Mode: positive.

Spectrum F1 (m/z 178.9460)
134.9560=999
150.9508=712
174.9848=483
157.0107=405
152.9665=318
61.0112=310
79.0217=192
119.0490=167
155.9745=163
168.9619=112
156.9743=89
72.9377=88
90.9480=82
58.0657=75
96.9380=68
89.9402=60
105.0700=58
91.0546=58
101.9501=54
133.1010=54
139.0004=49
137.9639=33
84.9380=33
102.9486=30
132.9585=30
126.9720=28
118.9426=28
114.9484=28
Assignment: Reads as inorganic or metal-containing ion. tR 188 s.

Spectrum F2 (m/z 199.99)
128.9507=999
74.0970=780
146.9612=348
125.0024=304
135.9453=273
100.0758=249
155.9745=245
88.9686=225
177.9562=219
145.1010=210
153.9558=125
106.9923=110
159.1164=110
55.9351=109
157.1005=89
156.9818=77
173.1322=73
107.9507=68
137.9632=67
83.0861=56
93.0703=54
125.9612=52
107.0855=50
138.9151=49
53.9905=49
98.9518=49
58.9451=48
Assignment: Reads as iron adduct ion (FeC4H13O3Cl+). tR 189 s.

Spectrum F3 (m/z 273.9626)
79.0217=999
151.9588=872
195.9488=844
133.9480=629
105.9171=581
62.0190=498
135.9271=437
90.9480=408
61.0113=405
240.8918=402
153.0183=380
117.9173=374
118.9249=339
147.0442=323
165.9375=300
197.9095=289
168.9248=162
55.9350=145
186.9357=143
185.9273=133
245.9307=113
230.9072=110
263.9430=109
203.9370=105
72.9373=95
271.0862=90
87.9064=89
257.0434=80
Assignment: Reads as inorganic or metal-containing ion. tR 188 s.

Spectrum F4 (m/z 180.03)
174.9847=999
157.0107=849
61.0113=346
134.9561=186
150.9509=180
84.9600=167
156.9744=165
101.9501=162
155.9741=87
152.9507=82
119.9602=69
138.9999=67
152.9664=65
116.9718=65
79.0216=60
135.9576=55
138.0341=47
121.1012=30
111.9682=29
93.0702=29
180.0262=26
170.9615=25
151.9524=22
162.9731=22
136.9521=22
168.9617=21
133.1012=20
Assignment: Reads as inorganic or metal-containing ion. tR 189 s.

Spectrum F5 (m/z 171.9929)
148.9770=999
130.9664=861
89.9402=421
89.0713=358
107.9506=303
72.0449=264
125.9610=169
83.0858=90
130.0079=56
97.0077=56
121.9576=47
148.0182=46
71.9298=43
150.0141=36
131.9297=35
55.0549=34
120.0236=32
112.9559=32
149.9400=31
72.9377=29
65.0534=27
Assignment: Reads as inorganic or metal-containing ion. tR 187 s.

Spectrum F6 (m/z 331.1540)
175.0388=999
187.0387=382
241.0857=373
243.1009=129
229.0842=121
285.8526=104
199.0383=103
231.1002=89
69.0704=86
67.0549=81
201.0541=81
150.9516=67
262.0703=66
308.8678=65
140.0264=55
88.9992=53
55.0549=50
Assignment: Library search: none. Formula: undetermined. Small ions: 69.0704 C5H9+, 67.0549 C5H7+. tR 186 s.

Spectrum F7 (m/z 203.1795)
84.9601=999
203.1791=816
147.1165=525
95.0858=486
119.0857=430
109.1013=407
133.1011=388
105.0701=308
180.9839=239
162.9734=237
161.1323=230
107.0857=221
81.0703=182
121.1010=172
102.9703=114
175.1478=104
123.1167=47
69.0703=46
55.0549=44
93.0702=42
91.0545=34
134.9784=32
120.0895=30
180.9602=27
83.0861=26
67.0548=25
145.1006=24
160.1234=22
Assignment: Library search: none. Formula: undetermined. Small ions: 161.1323 C12H17+, 147.1165 C11H15+, 133.1011 C10H13+, 121.1010 C9H13+, 119.0857 C9H11+, 109.1013 C8H13+, 107.0857 C8H11+, 105.0701 C8H9+, 95.0858 C7H11+, 81.0703 C6H9+. tR 189 s.

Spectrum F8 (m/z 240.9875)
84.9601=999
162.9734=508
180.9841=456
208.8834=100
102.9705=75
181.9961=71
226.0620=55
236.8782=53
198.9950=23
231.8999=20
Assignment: Reads as inorganic or metal-containing ion. tR 186 s.

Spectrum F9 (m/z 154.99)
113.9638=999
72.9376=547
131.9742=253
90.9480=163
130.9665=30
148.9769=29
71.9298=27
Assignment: Reads as inorganic or metal-containing ion. tR 186 s.

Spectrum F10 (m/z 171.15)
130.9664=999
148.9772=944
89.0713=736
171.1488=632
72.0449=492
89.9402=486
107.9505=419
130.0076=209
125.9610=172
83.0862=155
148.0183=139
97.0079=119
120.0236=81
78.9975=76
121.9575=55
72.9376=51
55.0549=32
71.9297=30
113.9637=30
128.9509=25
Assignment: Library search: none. Formula: undetermined. Small ions: 89.0713 C3H9N2O+, 83.0862 C6H11+, 72.0449 C3H6NO+. tR 187 s.

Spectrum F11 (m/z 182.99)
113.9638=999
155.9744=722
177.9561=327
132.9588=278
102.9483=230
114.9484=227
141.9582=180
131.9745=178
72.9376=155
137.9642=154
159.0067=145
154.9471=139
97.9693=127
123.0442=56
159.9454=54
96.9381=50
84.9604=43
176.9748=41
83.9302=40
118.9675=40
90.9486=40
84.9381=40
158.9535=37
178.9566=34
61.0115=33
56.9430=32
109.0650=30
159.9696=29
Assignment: Reads as inorganic or metal-containing ion. tR 188 s.

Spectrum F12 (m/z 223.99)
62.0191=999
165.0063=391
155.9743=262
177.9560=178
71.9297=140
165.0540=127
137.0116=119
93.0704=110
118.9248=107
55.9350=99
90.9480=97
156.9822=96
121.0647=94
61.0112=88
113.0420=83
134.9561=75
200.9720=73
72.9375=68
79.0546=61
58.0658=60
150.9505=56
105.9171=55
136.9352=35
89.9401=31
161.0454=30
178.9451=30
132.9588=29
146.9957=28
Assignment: Reads as inorganic or metal-containing ion. A better scan would help confirm this. tR 187 s.

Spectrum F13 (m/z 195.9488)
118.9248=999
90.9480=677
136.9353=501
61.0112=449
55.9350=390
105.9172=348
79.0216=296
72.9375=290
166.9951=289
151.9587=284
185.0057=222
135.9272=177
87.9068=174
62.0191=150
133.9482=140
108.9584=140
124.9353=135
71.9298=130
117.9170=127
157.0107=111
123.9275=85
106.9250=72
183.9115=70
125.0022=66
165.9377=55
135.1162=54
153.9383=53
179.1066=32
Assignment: Reads as inorganic or metal-containing ion. tR 187 s.

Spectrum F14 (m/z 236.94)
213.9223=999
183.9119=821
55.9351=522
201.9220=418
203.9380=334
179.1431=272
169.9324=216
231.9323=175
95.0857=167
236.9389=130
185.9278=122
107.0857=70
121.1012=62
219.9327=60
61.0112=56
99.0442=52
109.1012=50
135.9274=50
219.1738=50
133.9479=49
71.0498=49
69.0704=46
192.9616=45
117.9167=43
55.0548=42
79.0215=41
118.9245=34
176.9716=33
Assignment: Reads as inorganic or metal-containing ion. tR 187 s.

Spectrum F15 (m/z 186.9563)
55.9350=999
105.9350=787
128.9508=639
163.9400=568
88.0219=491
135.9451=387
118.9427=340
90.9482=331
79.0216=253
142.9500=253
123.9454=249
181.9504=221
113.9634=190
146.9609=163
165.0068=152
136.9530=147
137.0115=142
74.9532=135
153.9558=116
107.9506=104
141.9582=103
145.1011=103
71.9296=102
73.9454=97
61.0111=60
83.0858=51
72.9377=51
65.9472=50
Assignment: Reads as inorganic or metal-containing ion. tR 188 s.

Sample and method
Organism or sample type: Euphorbiaceae
Acquired on: Q-Exactive Plus
Preparation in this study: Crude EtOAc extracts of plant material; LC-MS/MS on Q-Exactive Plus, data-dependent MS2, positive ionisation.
Setting: New Caledonia
Material: plant crude extract
Method: Q-Exactive Plus, ddMS2, positive mode
Extract: ethyl acetate
Study: New Caledonian Euphorbiaceae part2
